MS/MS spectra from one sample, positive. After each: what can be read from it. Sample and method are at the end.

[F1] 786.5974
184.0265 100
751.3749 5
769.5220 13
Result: Ion formula probably C44H85NO8P+. A better scan would help confirm this. Retention 14.1 min.
Peaks: 184.0265: C8H9O3P+•

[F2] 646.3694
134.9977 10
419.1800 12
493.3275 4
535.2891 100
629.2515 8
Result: Ion formula C39H52NO7+; adduct and structure open. Class: Benzene and substituted derivatives. A better scan would help confirm this. Retention 14.2 min.
Peaks: 535.2891: C32H41NO6+•; 493.3275: C32H45O4+ (C7H7NO3 lost)

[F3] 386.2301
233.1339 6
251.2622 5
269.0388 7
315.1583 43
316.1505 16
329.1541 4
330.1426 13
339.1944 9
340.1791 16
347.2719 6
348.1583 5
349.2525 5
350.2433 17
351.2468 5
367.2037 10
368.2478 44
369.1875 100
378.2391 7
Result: Ion formula probably C23H32NO4+. A better scan would help confirm this. Some main peaks are unassigned, so the spectrum may be mixed. Retention 14.2 min.

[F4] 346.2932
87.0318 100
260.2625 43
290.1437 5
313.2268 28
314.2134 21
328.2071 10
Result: Ion formula probably C19H40NO4+. A better scan would help confirm this. Retention 14.2 min.

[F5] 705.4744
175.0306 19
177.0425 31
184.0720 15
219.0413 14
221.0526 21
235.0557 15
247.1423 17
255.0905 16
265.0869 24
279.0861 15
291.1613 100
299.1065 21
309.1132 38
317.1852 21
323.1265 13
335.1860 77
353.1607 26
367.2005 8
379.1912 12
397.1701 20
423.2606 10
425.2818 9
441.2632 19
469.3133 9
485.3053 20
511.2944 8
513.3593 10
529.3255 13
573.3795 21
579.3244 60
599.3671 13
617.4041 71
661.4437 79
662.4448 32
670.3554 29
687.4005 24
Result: Ion formula probably C37H69O12+. A better scan would help confirm this. Retention 14.3 min.

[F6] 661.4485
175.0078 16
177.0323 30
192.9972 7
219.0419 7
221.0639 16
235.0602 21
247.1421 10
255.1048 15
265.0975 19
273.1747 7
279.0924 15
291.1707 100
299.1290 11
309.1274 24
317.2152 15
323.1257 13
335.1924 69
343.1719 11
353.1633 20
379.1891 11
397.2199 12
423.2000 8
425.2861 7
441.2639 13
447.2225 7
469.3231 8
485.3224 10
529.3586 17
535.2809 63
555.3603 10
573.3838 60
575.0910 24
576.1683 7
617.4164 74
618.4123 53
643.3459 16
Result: Ion formula probably C35H65O11+. A better scan would help confirm this. Some main peaks are unassigned, so the spectrum may be mixed. Retention 14.5 min.

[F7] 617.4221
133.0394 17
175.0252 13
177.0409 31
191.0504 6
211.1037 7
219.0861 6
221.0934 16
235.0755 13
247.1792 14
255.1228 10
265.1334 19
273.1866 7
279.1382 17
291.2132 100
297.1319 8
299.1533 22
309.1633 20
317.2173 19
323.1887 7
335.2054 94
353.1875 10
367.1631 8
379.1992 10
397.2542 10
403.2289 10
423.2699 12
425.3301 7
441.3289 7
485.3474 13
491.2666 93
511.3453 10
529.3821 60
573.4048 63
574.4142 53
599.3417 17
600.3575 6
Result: Ion formula C33H61O10+; adduct and structure open. A better scan would help confirm this. Retention 14.6 min.

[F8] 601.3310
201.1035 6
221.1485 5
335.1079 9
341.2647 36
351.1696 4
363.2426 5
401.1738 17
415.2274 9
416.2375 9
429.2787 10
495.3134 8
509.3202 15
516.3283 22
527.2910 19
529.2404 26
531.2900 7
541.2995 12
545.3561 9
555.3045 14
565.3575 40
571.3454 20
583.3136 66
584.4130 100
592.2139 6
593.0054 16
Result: Ion formula C27H54O12P+; adduct and structure open. A better scan would help confirm this. Some main peaks are unassigned, so the spectrum may be mixed. Retention 14.6 min.

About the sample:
Sample origin: Homo sapiens
Acquired on: LTQ Orbitrap Velos
Preparation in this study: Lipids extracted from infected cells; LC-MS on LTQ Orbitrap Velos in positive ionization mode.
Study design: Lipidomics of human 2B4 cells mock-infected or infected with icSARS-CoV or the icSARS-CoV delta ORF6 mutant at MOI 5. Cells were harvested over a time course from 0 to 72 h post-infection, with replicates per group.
This injection: time: 0 h post-infection; method: lipidomics, positive ionization, LTQ Orbitrap Velos; dose: MOI 5; strain: 2B4; treatment: icSARS-CoV infection; material: cells
Dataset: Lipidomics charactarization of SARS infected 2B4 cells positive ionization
